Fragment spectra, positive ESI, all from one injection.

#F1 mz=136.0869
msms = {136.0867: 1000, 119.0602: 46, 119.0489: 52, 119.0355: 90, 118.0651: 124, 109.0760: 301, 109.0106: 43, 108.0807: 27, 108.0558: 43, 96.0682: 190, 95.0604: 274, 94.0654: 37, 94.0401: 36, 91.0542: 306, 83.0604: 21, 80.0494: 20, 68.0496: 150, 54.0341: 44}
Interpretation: Composition C7H10N3+; not identified further. Confidence 1.00. RT 252 s.
Fragment ions: 54.0341 C3H4N+; 68.0496 C4H6N+; 80.0494 C5H6N+; 83.0604 C4H7N2+; 94.0401 C4H4N3+; 94.0654 C6H8N+; 95.0604 C5H7N2+; 108.0558 C5H6N3+; 109.0760 C6H9N2+; 119.0602 C7H7N2+; 136.0867 precursor

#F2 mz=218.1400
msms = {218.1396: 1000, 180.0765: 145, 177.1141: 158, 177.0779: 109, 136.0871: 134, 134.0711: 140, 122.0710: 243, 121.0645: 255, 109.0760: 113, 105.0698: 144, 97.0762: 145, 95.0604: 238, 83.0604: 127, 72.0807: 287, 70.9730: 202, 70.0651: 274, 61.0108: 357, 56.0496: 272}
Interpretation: Ion formula probably C11H16N5+. A better scan would help confirm this. Confidence 0.83. RT 243 s.
Fragment ions: 56.0496 C3H6N+; 70.0651 C4H8N+; 72.0807 C4H10N+; 83.0604 C4H7N2+; 95.0604 C5H7N2+; 97.0762 C5H9N2+; 105.0698 C8H9+; 109.0760 C6H9N2+; 122.0710 C6H8N3+; 134.0711 C7H8N3+; 136.0871 C7H10N3+; 218.1396 precursor

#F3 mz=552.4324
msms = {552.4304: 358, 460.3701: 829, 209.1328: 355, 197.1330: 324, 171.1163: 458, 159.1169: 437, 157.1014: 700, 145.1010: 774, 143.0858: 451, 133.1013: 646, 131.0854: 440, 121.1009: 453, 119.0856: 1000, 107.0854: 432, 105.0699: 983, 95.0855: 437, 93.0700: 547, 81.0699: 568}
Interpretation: By mass alone: 171.1163 C13H15+, 159.1169 C12H15+, 157.1014 C12H13+, 145.1010 C11H13+, 143.0858 C11H11+, 133.1013 C10H13+, 131.0854 C10H11+, 121.1009 C9H13+, 119.0856 C9H11+, 107.0854 C8H11+, 105.0699 C8H9+, 95.0855 C7H11+, 93.0700 C7H9+, 81.0699 C6H9+. RT 246 s.

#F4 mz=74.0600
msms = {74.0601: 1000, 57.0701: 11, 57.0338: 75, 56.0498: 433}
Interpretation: [M+H]+ of C3H7NO; best candidate, uncertain: Aminoacetone, CC(=O)CN. Confidence 0.52. RT 246 s.
Fragment ions: 56.0498 C3H6N+; 57.0338 C3H5O+; 74.0601 precursor
Ranked candidates for C3H7NO [M+H]+: Aminoacetone, CC(=O)CN, p=52%; none of these, p=48%

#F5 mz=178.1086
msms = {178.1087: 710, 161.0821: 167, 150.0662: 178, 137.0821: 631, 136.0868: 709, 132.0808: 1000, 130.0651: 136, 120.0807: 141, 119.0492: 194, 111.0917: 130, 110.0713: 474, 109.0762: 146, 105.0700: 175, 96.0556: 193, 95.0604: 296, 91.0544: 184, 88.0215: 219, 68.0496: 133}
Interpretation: Composition C8H12N5+; not identified further. Confidence 1.00. RT 246 s.
Fragment ions: 68.0496 C4H6N+; 95.0604 C5H7N2+; 96.0556 C4H6N3+; 109.0762 C6H9N2+; 110.0713 C5H8N3+; 111.0917 C6H11N2+; 136.0868 C7H10N3+; 137.0821 C6H9N4+; 161.0821 C8H9N4+; 178.1087 precursor

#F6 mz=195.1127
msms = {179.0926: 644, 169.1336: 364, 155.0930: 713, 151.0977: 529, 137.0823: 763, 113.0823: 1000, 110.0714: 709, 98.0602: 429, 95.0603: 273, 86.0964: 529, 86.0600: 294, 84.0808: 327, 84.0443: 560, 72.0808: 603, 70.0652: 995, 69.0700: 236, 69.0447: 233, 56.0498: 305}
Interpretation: Ion formula probably C10H15N2O2+. Confidence 0.56. RT 254 s.
Fragment ions: 56.0498 C3H6N+; 69.0447 C3H5N2+; 69.0700 C5H9+; 70.0652 C4H8N+; 72.0808 C4H10N+; 84.0443 C4H6NO+; 84.0808 C5H10N+; 86.0600 C4H8NO+; 86.0964 C5H12N+; 95.0603 C5H7N2+; 98.0602 C5H8NO+

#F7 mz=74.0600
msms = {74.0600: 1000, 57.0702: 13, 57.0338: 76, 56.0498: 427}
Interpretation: [M+H]+ of C3H7NO; best candidate, uncertain: Aminoacetone, CC(=O)CN. Confidence 0.52. RT 256 s.
Fragment ions: 56.0498 C3H6N+; 57.0338 C3H5O+; 74.0600 precursor
Ranked candidates for C3H7NO [M+H]+: Aminoacetone, CC(=O)CN, p=52%; none of these, p=48%

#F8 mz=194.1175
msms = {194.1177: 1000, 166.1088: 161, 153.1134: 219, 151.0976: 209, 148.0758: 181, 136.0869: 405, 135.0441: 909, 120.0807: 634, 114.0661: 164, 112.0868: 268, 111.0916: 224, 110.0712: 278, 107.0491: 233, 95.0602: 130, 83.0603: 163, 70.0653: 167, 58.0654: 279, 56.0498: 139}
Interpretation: Composition C11H16NO2+; not identified further. RT 259 s.

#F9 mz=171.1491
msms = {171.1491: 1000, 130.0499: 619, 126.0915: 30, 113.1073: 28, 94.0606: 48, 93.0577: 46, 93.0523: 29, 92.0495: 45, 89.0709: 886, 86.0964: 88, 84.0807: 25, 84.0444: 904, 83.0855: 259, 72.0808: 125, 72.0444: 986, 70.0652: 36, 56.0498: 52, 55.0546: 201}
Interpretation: Ion formula probably C9H19N2O+. Confidence 0.57. RT 258 s.
Fragment ions: 55.0546 C4H7+; 56.0498 C3H6N+; 72.0444 C3H6NO+; 72.0808 C4H10N+; 83.0855 C6H11+; 84.0444 C4H6NO+; 86.0964 C5H12N+; 89.0709 C3H9N2O+; 92.0495 C6H6N+; 171.1491 precursor

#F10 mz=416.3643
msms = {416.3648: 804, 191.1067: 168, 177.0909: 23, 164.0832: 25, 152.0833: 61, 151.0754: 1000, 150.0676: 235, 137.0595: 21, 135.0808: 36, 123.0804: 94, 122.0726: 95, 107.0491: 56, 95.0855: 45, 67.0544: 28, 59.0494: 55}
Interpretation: By mass alone: 151.0754 C9H11O2+, 123.0804 C8H11O+, 107.0491 C7H7O+, 59.0494 C3H7O+. RT 242 s.

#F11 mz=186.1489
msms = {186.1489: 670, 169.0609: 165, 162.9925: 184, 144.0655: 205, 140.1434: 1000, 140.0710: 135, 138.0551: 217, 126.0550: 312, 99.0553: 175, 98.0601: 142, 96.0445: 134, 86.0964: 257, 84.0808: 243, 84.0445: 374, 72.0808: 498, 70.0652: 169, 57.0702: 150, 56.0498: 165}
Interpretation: C10H20NO2+; most likely C10H19NO2 as [M+H]+. No structure assigned. Confidence 0.80. RT 244 s.
Fragment ions: 56.0498 C3H6N+; 57.0702 C4H9+; 70.0652 C4H8N+; 72.0808 C4H10N+; 84.0445 C4H6NO+; 84.0808 C5H10N+; 86.0964 C5H12N+; 96.0445 C5H6NO+; 98.0601 C5H8NO+; 140.1434 C9H18N+; 186.1489 precursor
Ranked candidates for C10H19NO2 [M+H]+: 3-methyl-2-(pent-4-enylamino)butanoic acid, C=CCCCNC(C(=O)O)C(C)C, p=6%; 2-(cyclopentylamino)-3-methylbutanoic acid, CC(C)C(NC1CCCC1)C(=O)O, p=5%; 3-methyl-2-(3-methylbut-2-enylamino)butanoic acid, CC(C)=CCNC(C(=O)O)C(C)C, p=4%; none of these, p=85%

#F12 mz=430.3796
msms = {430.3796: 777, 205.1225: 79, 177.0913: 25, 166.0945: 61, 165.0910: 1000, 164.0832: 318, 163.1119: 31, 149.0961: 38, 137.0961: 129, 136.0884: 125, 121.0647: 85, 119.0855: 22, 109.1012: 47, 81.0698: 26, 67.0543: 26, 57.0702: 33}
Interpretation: By mass alone: 137.0961 C9H13O+, 121.0647 C8H9O+. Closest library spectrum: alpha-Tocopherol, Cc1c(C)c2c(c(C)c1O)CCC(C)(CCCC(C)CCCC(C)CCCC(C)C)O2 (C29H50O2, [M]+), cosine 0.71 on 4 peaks; too weak to name it. RT 250 s.

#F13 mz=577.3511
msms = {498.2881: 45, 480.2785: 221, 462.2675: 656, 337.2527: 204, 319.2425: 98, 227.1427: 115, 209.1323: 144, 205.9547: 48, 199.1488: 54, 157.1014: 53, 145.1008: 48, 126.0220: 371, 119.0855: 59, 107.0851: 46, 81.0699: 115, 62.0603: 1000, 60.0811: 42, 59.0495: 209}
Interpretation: Ion formula probably C28H53N2O8S+. Confidence 0.69. RT 241 s.
Fragment ions: 59.0495 C3H7O+; 60.0811 C3H10N+; 62.0603 C2H8NO+; 81.0699 C6H9+; 107.0851 C8H11+; 119.0855 C9H11+; 126.0220 C2H8NO3S+; 145.1008 C11H13+; 157.1014 C12H13+; 199.1488 C15H19+; 227.1427 C16H19O+; 319.2425 C16H35N2O2S+; 337.2527 C16H37N2O3S+; 462.2675 C26H40NO4S+; 480.2785 C26H42NO5S+; 498.2881 C26H44NO6S+
Ranked candidates for C28H49NO8S [M+NH4]+: CC(CCC(=O)NCCS(=O)(=O)O)C1CCC2C3C(O)CC4CC(OCCO)CCC4(C)C3CC(O)C12C (in silico), p=12%; none of these, p=88%

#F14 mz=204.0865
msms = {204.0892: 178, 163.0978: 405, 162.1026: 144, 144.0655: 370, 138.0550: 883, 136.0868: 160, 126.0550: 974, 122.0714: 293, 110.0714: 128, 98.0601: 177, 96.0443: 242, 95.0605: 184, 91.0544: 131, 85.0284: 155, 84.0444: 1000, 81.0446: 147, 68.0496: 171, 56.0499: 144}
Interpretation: Tentatively N-acetylglucosamine, CC(=O)NC1C(O)OC(CO)C(O)C1O or a related isomer (C8H15NO6, [M+H-H2O]+). Class: Organooxygen compounds. Confidence 0.65. RT 262 s.
Fragment ions: 56.0499 C3H6N+; 68.0496 C4H6N+; 84.0444 C4H6NO+; 85.0284 C4H5O2+; 91.0544 C7H7+; 96.0443 C5H6NO+; 98.0601 C5H8NO+; 126.0550 C6H8NO2+; 138.0550 C7H8NO2+; 144.0655 C6H10NO3+
Ranked candidates for C8H15NO6 [M+H-H2O]+: N-acetylglucosamine, CC(=O)NC1C(O)OC(CO)C(O)C1O, p=31%; N-Acetyl-D-Mannosamine, CC(=O)NC(C=O)C(O)C(O)C(O)CO, p=9%; none of these, p=60%

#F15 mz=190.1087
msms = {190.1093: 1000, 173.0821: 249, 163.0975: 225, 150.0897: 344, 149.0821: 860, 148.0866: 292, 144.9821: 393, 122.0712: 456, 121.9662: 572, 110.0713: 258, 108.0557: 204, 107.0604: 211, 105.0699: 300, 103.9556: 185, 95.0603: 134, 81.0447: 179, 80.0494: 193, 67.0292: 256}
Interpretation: Composition C9H12N5+; not identified further. A better scan would help confirm this. Confidence 0.97. RT 262 s.
Fragment ions: 67.0292 C3H3N2+; 80.0494 C5H6N+; 81.0447 C4H5N2+; 95.0603 C5H7N2+; 107.0604 C6H7N2+; 108.0557 C5H6N3+; 110.0713 C5H8N3+; 122.0712 C6H8N3+; 148.0866 C8H10N3+; 149.0821 C7H9N4+; 150.0897 C7H10N4+•; 163.0975 C8H11N4+; 173.0821 C9H9N4+; 190.1093 precursor

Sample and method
Source: Mus musculus
MS platform: Q Exactive
Study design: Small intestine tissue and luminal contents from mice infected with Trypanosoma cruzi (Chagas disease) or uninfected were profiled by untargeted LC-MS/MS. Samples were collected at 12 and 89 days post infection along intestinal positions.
Time: 12 days post infection
Method: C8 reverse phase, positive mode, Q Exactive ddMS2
Material: small intestine contents
Treatment: Trypanosoma cruzi infection
Project: Mice GIMap Small-Intestine Positive
Repository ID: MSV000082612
